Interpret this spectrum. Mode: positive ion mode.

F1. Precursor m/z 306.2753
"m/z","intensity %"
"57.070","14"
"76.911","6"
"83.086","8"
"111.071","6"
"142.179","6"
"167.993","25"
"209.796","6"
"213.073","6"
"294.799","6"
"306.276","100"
Small ions: 83.086 C6H11+, 57.070 C4H9+. No confident formula. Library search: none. RT = 43.4 min

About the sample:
Method: carboxylic derivatization
Run type: blank
Project: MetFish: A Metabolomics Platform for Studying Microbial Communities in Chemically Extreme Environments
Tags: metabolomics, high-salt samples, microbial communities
